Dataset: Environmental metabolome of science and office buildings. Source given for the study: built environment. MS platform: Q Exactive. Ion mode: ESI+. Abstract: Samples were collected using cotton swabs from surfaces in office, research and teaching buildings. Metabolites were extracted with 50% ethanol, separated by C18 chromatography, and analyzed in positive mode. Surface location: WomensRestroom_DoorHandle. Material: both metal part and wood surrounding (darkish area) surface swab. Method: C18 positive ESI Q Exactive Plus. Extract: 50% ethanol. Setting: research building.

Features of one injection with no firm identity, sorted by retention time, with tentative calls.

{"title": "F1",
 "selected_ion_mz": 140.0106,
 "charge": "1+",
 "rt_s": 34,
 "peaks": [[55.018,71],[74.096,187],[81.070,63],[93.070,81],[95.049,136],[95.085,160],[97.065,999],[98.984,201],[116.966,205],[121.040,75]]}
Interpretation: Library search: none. No formula scored well.

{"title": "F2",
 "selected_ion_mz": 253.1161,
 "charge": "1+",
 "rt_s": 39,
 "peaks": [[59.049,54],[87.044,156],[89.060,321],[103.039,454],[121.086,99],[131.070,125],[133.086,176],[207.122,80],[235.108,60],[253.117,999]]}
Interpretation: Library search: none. No formula scored well. Fragments with one fitting formula: 133.086 C6H13O3+, 131.070 C6H11O3+, 121.086 C5H13O3+, 103.039 C4H7O3+, 89.060 C4H9O2+, 87.044 C4H7O2+, 59.049 C3H7O+. Commonly read as 133.086 (polyethylene glycol unit), 89.060 (polyethylene glycol unit), though other structures fit.

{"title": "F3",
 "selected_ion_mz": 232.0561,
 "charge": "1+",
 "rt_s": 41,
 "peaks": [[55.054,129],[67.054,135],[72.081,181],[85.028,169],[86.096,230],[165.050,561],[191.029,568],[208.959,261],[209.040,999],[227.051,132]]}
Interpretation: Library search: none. No formula scored well. Fragments with one fitting formula: 85.028 C4H5O2+, 72.081 C4H10N+.

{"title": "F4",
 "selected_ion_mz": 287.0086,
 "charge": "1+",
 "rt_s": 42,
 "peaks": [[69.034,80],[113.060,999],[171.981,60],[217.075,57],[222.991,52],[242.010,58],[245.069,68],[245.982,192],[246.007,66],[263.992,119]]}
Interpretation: Probably not a sample metabolite as such: iron adduct ion, FeC6H16N2O5Cl+. Estimated probability 0.78.

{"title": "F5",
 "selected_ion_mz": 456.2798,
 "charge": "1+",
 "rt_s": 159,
 "peaks": [[69.034,167,"C4H5O+"],[87.044,364,"C4H7O2+"],[89.060,656,"C4H9O2+"],[99.044,267,"C5H7O2+"],[111.044,266,"C6H7O2+"],[133.086,428,"C6H13O3+"],[140.068,192],[155.070,188,"C8H11O3+"],[411.221,999,"C18H35O10+ (C2H7N lost)"],[456.280,359,"C20H42NO10+ (precursor)"]]}
Interpretation: Ion formula probably C20H42NO10+. Another ion of the same compound would help confirm this. Estimated probability 0.64.

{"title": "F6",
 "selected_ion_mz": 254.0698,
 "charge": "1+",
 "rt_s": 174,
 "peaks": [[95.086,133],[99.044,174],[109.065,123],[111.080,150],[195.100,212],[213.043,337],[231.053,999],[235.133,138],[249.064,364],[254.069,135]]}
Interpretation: Probably not a sample metabolite as such: calcium adduct ion, CaC10H16NO4+. Estimated probability 0.54.

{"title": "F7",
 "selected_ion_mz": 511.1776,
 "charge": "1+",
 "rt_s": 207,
 "peaks": [[98.984,24],[137.060,31,"C8H9O2+"],[140.068,67],[167.070,51,"C9H11O3+"],[181.049,65,"C9H9O4+"],[216.076,61,"C11H13NaO3+•"],[217.084,33,"C11H14NaO3+"],[317.084,162,"C11H18NaO9+ (C11H14O3 lost)"],[379.135,27,"C17H24NaO8+ (C5H8O4 lost)"],[511.178,999,"C22H32NaO12+ (precursor)"]]}
Interpretation: Ion C22H32NaO12+, likely [M+Na]+ of C22H32O12; structure open. Likely class: Organooxygen compounds. Estimated probability 0.90.
Structure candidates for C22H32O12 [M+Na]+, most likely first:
0.06 C=CCc1cc(OC)c(OC2OC(COC3OCC(O)(CO)C3O)C(O)C(O)C2O)c(OC)c1 (in silico)
0.04 CC=Cc1cc(OC)c(OC2OC(COC3OCC(O)C(O)C3O)C(O)C(O)C2O)c(OC)c1
0.90 none of these

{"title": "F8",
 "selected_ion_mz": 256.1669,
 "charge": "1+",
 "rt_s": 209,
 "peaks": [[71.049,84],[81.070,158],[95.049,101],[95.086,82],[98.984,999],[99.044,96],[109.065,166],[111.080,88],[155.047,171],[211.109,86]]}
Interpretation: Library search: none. Tentative formulas, best first: C10H27NO4P+ (score 0.55, explains 92%). If C10H27NO4P+: assigned ions: 211.109 C8H20O4P+, 155.047 C4H12O4P+, 111.080 C7H11O+, 109.065 C7H9O+, 98.984 H4O4P+, 95.086 C7H11+, 95.049 C6H7O+, 81.070 C6H9+, 71.049 C4H7O+.

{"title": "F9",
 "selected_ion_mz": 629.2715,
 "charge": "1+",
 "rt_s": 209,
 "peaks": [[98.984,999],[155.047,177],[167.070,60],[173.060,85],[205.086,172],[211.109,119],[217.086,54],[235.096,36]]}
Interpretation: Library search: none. Tentative formulas, best first: C35H42NaO9+ (score 0.33, explains 91%). Fragments with one fitting formula: 167.070 C9H11O3+.

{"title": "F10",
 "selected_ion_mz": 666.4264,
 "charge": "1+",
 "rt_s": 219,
 "peaks": [[59.049,870,"C3H7O+"],[73.065,57,"C4H9O+"],[87.044,150,"C4H7O2+"],[89.060,999,"C4H9O2+"],[103.075,969,"C5H11O2+ (piece *CCOCCOC)"],[117.091,61,"C6H13O2+"],[133.086,588,"C6H13O3+"],[147.101,350,"C7H15O3+ (piece *CCOCCOCCOC)"],[177.112,187,"C8H17O4+"],[666.427,56,"C29H64NO15+ (precursor)"]]}
Interpretation: Likely COCCOCCOCCOCCOCCOCCOCCOCCOCCOCCOCCOCCOCCOCCO (C29H60O15, [M+NH4]+). Likely class: Organooxygen compounds. Estimated probability 0.70.
Structure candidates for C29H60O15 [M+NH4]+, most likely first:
0.70 COCCOCCOCCOCCOCCOCCOCCOCCOCCOCCOCCOCCOCCOCCO
0.30 none of these

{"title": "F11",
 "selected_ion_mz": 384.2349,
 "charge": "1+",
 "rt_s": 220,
 "peaks": [[83.049,12,"C5H7O+"],[89.060,16,"C4H9O2+"],[99.044,24,"C5H7O2+"],[121.101,16,"C9H13+"],[123.042,16,"C5H8NaO2+"],[139.075,12,"C8H11O2+"],[223.169,118,"C14H23O2+ (C4H12NNaO4 lost)"],[309.203,43,"C16H30NaO4+ (C2H5NO2 lost)"],[365.193,12],[384.236,999,"C18H35NNaO6+ (precursor)"]]}
Interpretation: Ion C18H35NNaO6+, likely [M+Na]+ of C18H35NO6; structure open. Likely class: Carboxylic acids and derivatives. Another ion of the same compound would help confirm this. Estimated probability 0.90.

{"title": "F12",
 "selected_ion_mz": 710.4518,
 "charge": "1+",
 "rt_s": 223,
 "peaks": [[59.049,836,"C3H7O+"],[73.065,60,"C4H9O+"],[87.044,180,"C4H7O2+"],[89.060,998,"C4H9O2+"],[103.075,999,"C5H11O2+"],[117.091,69,"C6H13O2+"],[133.086,613,"C6H13O3+"],[147.101,365,"C7H15O3+"],[177.112,193,"C8H17O4+"],[710.456,69,"C31H68NO16+ (precursor)"]]}
Interpretation: Tentatively COCCOCCOCCOCCOCCOCCOCCOCCOCCOCCOCCOCCOCCOCCOCCO (C31H64O16, [M+NH4]+). Likely class: Organooxygen compounds. Estimated probability 0.53.
Structure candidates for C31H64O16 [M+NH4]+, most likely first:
0.53 COCCOCCOCCOCCOCCOCCOCCOCCOCCOCCOCCOCCOCCOCCOCCO
0.47 none of these

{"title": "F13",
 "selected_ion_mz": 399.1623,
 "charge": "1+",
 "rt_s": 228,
 "peaks": [[59.049,269,"C3H7O+"],[89.060,330,"C4H9O2+"],[103.075,226,"C5H11O2+"],[133.086,170,"C6H13O3+"],[147.101,56,"C7H15O3+"],[169.047,65,"C6H10NaO4+"],[177.112,60,"C8H17O4+"],[197.078,60,"C8H14NaO4+"],[253.104,92,"C11H18NaO5+ (C6H10O4 lost)"],[399.161,999,"C17H28NaO9+ (precursor)"]]}
Interpretation: Ion formula probably C17H28NaO9+.

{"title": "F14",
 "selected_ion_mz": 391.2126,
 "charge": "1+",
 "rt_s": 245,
 "peaks": [[57.070,43,"C4H9+"],[71.086,65,"C5H11+"],[149.023,405,"C8H5O3+"],[167.034,54,"C8H7O4+"],[227.127,39,"C12H19O4+ (C10H12O2 lost)"],[245.138,47,"C12H21O5+ (C10H10O lost)"],[251.125,86],[333.167,56],[373.198,101],[391.210,999,"C22H31O6+ (precursor)"]]}
Interpretation: Ion formula probably C22H31O6+. This scan alone may not settle the call. Estimated probability 0.71.

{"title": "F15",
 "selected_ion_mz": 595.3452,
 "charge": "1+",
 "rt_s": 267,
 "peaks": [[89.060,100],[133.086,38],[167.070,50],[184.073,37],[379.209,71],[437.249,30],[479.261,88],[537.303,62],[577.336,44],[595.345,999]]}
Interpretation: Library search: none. Tentative formulas, best first: C30H52NaO10+ (score 0.65, explains 90%). Top candidate: [M+Na]+ of C30H52O10. If C30H52NaO10+: fragment formulas: 537.303 C27H46NaO9+, 479.261 C24H40NaO8+, 437.249 C22H38NaO7+, 379.209 C19H32NaO6+, 167.070 C9H11O3+, 133.086 C6H13O3+, 89.060 C4H9O2+.

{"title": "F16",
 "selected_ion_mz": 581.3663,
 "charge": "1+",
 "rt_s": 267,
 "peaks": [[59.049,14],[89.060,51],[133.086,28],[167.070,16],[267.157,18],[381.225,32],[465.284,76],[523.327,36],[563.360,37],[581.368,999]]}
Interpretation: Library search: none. No formula scored well. Fragments with one fitting formula: 133.086 C6H13O3+, 89.060 C4H9O2+, 59.049 C3H7O+. Commonly read as 133.086 (polyethylene glycol unit), 89.060 (polyethylene glycol unit), though other structures fit.

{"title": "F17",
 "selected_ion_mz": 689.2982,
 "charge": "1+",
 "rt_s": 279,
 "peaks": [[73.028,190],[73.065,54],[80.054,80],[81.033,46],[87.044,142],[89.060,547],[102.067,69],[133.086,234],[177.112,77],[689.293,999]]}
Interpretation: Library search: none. No formula scored well. Fragments with one fitting formula: 133.086 C6H13O3+, 89.060 C4H9O2+, 87.044 C4H7O2+, 81.033 C5H5O+, 73.065 C4H9O+, 73.028 C3H5O2+. Commonly read as 133.086 (polyethylene glycol unit), 89.060 (polyethylene glycol unit), though other structures fit.

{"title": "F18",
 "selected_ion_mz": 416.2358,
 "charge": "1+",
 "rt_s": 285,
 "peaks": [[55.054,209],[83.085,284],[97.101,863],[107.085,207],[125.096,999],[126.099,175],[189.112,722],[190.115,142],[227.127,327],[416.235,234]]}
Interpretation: Ion formula probably C21H35O8+. The selected precursor is its M+1 isotope peak. Estimated probability 0.80.

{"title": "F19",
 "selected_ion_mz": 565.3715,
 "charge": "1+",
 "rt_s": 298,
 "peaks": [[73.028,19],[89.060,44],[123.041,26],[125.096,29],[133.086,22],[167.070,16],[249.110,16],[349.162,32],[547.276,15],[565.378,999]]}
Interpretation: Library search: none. No formula scored well. Fragments with one fitting formula: 133.086 C6H13O3+, 125.096 C8H13O+, 89.060 C4H9O2+, 73.028 C3H5O2+. Commonly read as 133.086 (polyethylene glycol unit), 89.060 (polyethylene glycol unit), though other structures fit.

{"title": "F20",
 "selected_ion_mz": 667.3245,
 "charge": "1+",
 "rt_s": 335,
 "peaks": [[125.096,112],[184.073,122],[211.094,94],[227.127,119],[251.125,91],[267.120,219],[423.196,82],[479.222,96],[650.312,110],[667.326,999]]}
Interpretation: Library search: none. No formula scored well. Fragments with one fitting formula: 125.096 C8H13O+.

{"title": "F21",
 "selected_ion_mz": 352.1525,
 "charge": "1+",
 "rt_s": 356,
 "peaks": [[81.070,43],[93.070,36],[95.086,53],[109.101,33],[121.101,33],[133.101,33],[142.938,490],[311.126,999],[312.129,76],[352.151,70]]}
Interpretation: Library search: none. Tentative formulas, best first: C15H31NO2PS2+ (score 0.16, explains 91%). Fragments with one fitting formula: 95.086 C7H11+.

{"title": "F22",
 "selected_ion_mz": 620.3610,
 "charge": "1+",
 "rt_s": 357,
 "peaks": [[97.101,441,"C7H13+"],[107.085,195,"C8H11+"],[125.096,745,"C8H13O+"],[153.091,288,"C9H13O2+"],[183.101,465,"C10H15O3+"],[189.112,699,"C9H17O4+"],[227.127,999,"C12H19O4+"],[245.138,181,"C12H21O5+"],[397.222,513,"C21H33O7+"],[415.232,497,"C21H35O8+"]]}
Interpretation: Ion formula probably C30H54NO12+.

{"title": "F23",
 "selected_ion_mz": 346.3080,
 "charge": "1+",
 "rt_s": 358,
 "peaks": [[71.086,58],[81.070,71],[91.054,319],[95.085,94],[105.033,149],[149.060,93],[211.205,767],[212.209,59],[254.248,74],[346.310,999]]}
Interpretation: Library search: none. No formula scored well. Fragments with one fitting formula: 95.085 C7H11+, 91.054 C7H7+, 81.070 C6H9+, 71.086 C5H11+. Commonly read as 91.054 (benzyl or tropylium), though other structures fit.

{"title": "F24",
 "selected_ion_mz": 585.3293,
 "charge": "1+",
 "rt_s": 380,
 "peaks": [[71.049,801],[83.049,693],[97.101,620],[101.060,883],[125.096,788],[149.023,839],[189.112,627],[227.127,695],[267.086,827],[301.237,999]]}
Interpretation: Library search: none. Tentative formulas, best first: C27H53O11S+ (score 0.71, explains 96%); C29H50N2O8P+ (score 0.08, explains 96%). Top candidate: [M+H]+ of C27H52O11S. If C27H53O11S+: main product ions: 301.237 C17H33O4+, 267.086 C13H15O6+, 227.127 C12H19O4+, 189.112 C9H17O4+, 149.023 C8H5O3+, 125.096 C8H13O+, 101.060 C5H9O2+, 97.101 C7H13+, 83.049 C5H7O+, 71.049 C4H7O+.

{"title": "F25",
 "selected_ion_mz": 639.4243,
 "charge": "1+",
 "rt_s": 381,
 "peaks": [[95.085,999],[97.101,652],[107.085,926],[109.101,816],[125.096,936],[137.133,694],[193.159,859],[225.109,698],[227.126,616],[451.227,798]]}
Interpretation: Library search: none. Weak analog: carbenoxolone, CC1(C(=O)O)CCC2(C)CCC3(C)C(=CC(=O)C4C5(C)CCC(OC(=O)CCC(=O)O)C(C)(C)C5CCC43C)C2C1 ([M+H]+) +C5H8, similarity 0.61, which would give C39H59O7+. No formula scored well. Fragments with one fitting formula: 137.133 C10H17+, 125.096 C8H13O+, 109.101 C8H13+, 107.085 C8H11+, 97.101 C7H13+, 95.085 C7H11+.

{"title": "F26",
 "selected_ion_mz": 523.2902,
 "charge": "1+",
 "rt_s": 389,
 "peaks": [[57.034,113,"C3H5O+"],[57.070,147,"C4H9+"],[71.049,161,"C4H7O+"],[83.049,289,"C5H7O+"],[95.085,150,"C7H11+"],[101.060,151,"C5H9O2+"],[149.023,559,"C8H5O3+"],[184.073,111,"C9H12O4+•"],[223.060,142,"C11H11O5+"],[301.237,999,"C17H33O4+"]]}
Interpretation: Ion formula probably C28H43O9+. Estimated probability 0.77.

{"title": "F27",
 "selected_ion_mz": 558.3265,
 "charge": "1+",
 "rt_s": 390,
 "peaks": [[57.034,95,"C3H5O+"],[83.049,152,"C5H7O+"],[95.085,111,"C7H11+"],[109.101,107,"C8H13+"],[125.096,106,"C8H13O+"],[149.023,999,"C8H5O3+"],[223.060,682,"C11H11O5+"],[301.237,536,"C17H33O4+"],[449.253,113,"C25H37O7+ (C3H11NO3 lost)"],[523.288,146,"C28H43O9+ (H2O + NH3 lost)"]]}
Interpretation: Ion formula probably C28H48NO10+. Estimated probability 0.83.

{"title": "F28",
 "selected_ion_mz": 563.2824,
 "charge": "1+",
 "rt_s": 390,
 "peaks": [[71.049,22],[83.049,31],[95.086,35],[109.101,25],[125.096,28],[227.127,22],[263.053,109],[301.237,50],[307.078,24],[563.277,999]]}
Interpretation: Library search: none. No formula scored well. Fragments with one fitting formula: 125.096 C8H13O+, 109.101 C8H13+, 95.086 C7H11+, 83.049 C5H7O+, 71.049 C4H7O+.

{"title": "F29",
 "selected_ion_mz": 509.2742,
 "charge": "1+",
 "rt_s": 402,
 "peaks": [[95.085,30],[125.096,33],[293.211,37],[295.310,76],[385.293,36],[429.318,999,"C22H46NaO6+ (SO3 lost)"],[430.321,121]]}
Interpretation: Tentatively C12-alkyl-5-ethoxy-sulfate, CCCCCCCCCCCCOCCOCCOCCOCCOCCOS(=O)(=O)O or a related isomer (C22H46O9S, [M+Na]+). Likely class: Organic sulfuric acids and derivatives. Estimated probability 0.63.
Structure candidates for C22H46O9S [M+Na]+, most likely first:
0.63 C12-alkyl-5-ethoxy-sulfate, CCCCCCCCCCCCOCCOCCOCCOCCOCCOS(=O)(=O)O
0.37 none of these

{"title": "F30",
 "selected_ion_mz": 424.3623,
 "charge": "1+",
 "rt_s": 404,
 "peaks": [[57.070,267,"C4H9+"],[71.086,243,"C5H11+"],[85.101,193,"C6H13+"],[89.060,999],[130.086,62],[133.086,499],[177.112,112],[239.149,183,"C10H23O6+ (C12H27N lost)"],[322.310,105,"C21H40NO+ (CH10O5 lost)"],[407.336,326,"C22H47O6+ (NH3 lost)"]]}
Interpretation: Tentatively Laureth-5, CCCCCCCCCCCCOCCOCCOCCOCCOCCO or a related isomer (C22H46O6, [M+NH4]+). Likely class: Organooxygen compounds. Estimated probability 0.68.
Structure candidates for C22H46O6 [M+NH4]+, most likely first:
0.68 Laureth-5, CCCCCCCCCCCCOCCOCCOCCOCCOCCO
0.07 CCCCCC(C)CCCCCOCCOCCOCCOCCOCCO
0.06 CCCCCCCCC(C)CCOCCOCCOCCOCCOCCO
0.03 CCCCCCC(C)CCCCOCCOCCOCCOCCOCCO
0.16 none of these
